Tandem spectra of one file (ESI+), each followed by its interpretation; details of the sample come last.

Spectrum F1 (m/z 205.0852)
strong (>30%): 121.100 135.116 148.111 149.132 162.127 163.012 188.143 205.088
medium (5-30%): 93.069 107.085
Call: Tentative composition C12H13O3+. This spectrum alone may not be enough to confirm it. Retention 4383 s.

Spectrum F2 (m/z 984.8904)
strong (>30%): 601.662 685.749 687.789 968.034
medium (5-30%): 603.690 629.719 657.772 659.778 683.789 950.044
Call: Tentative composition C63H118NO6+. Retention 4379 s.

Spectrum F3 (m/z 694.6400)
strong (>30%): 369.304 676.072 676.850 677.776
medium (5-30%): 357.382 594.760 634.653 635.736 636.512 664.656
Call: Reads as inorganic or metal-containing ion. Retention 4387 s.

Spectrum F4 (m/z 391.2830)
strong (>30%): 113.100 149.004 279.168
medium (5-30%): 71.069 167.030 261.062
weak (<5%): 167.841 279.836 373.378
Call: Tentative composition C24H39O4+. A better scan would help confirm this. Much of the strong signal is not assigned to this ion. Retention 4397 s.

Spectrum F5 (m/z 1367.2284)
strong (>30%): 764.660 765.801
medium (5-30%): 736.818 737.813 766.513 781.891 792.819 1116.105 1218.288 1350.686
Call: Tentative composition C94H160NO4+. This ion alone may not settle the call. Much of the strong signal is not assigned to this ion. Retention 4392 s.

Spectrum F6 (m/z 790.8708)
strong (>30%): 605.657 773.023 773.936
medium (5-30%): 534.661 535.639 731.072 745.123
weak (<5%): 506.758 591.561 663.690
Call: Tentative composition C54H112NO+. A better scan would help confirm this. Retention 4444 s.

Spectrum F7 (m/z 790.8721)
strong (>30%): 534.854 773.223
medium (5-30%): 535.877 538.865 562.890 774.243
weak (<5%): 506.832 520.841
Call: Tentative composition C54H112NO+. A better scan would help confirm this. Retention 4367 s.

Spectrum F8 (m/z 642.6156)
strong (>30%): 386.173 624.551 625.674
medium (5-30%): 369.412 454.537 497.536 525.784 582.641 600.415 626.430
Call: Tentative composition C43H80NO2+. Retention 4422 s.

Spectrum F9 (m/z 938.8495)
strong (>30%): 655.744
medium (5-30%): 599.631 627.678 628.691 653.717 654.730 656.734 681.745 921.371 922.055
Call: Tentative composition C61H112NO5+. A better scan would help confirm this. Retention 4366 s.

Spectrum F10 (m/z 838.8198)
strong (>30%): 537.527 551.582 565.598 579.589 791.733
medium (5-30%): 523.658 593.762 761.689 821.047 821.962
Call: Tentative composition C53H108NO5+. A better scan would help confirm this. Retention 4403 s.

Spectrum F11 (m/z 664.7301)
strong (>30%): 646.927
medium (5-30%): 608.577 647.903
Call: Reads as inorganic or metal-containing ion. A better scan would help confirm this. Retention 4401 s.

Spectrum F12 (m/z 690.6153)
strong (>30%): 369.359 673.744
medium (5-30%): 321.350 [C23H45+] 549.680 671.956 672.842
weak (<5%): 322.309 510.619 630.199 632.719
Call: Tentative composition C47H80NO2+. Retention 4356 s.

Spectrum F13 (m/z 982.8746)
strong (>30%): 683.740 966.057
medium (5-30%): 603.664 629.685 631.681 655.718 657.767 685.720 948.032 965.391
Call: Tentative composition C63H116NO6+. Retention 4350 s.

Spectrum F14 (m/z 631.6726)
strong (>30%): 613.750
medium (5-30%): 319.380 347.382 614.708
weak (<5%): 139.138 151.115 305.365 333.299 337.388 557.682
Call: Composition C44H87O+; not identified further. A better scan would help confirm this. Much of the strong signal is not assigned to this ion. Retention 4436 s.

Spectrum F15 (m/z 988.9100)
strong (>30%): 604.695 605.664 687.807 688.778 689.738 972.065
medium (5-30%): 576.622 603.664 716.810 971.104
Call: Tentative composition C63H120NO6+. The selected precursor is its M+2 isotope peak. Retention 4405 s.

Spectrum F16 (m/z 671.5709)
strong (>30%): 95.085 [C7H11+] 109.101 [C8H13+] 147.117 [C11H15+] 161.132 [C12H17+] 303.229 [C18H32NaO2+] 369.351 [C27H45+]
medium (5-30%): 121.101 [C9H13+] 135.117 [C10H15+] 149.132 [C11H17+] 175.148 [C13H19+]
Call: Likely the lipid CE 18:2 (C45H76O2, [M+Na]+). A better scan would help confirm this. Retention 4380 s.

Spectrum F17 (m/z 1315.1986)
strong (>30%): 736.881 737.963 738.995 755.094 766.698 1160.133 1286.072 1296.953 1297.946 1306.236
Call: Tentative composition C90H156NO4+. This ion alone may not settle the call. Much of the strong signal is not assigned to this ion. Retention 4374 s.

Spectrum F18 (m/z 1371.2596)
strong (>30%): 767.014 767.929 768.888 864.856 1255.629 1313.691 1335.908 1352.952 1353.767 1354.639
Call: Tentative composition C94H164NO4+. This ion alone may not settle the call. Retention 4427 s.

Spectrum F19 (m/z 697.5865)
strong (>30%): 147.117 [C11H15+] 329.244 [C20H34NaO2+]
medium (5-30%): 95.085 [C7H11+] 109.101 [C8H13+] 135.117 [C10H15+] 149.132 [C11H17+] 161.132 [C12H17+] 369.351 [C27H45+] 580.638 697.587 [C47H78NaO2+ (precursor)]
Call: A weak lead: CE 20:3, C47H78O2, [M+Na]+. Retention 4387 s.

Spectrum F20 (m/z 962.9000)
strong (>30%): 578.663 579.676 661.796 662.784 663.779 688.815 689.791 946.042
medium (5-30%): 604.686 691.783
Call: Tentative composition C61H118NO6+. The selected precursor is its M+2 isotope peak. Retention 4410 s.

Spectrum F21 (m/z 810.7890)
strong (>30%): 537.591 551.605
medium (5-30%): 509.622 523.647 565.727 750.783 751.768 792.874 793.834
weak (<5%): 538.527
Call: Tentative composition C51H104NO5+. A better scan would help confirm this. Retention 4363 s.

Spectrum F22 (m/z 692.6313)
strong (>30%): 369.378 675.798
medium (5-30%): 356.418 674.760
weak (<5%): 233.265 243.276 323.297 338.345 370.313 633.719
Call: Composition C47H82NO2+; not identified further. A better scan would help confirm this. Much of the strong signal is not assigned to this ion. Retention 4375 s.

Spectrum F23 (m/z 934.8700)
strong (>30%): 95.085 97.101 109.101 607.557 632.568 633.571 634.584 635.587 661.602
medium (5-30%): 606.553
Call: Small ions: 109.101 C8H13+, 97.101 C7H13+, 95.085 C7H11+. Retention 4379 s.

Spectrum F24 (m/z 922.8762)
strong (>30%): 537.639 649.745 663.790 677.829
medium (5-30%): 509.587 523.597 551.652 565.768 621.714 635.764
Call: Tentative composition C58H116NO6+. Retention 4431 s.

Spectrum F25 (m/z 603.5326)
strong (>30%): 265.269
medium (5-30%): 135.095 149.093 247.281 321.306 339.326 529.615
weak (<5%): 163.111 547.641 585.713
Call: Composition C39H71O4+; not identified further. A better scan would help confirm this. Much of the strong signal is not assigned to this ion. Retention 4347 s.

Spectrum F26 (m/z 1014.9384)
strong (>30%): 603.657 715.803 [C51H103+]
medium (5-30%): 631.713 [C45H91+] 687.778 713.842 998.115
weak (<5%): 659.729 689.777 716.529 741.910
Call: C65H124NO6+; most likely C65H120O6 as [M+NH4]+. No structure assigned. Retention 4434 s.

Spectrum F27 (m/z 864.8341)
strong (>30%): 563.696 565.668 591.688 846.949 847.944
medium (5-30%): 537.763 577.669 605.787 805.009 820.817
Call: Tentative composition C55H110NO5+. A better scan would help confirm this. Retention 4397 s.

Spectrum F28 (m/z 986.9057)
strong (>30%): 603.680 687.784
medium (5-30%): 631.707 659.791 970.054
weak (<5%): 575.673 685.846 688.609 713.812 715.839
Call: Tentative composition C63H120NO6+. Retention 4401 s.

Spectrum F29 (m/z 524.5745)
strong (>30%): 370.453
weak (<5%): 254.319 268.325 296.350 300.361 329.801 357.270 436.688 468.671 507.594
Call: Composition C35H74NO+; not identified further. A better scan would help confirm this. Retention 4361 s.

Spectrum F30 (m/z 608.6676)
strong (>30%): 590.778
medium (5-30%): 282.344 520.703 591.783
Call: Tentative composition C41H86NO+. Retention 4426 s.

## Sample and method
Species: Homo sapiens
Instrument: LTQ Orbitrap Velos
This injection: extract: MPLEx chloroform/methanol, organic phase; material: primary human airway epithelial cells; time: 0 h; method: lipidomics, positive mode, LTQ Orbitrap Velos, HSS T3 column; treatment: icMERS-CoV infection
Data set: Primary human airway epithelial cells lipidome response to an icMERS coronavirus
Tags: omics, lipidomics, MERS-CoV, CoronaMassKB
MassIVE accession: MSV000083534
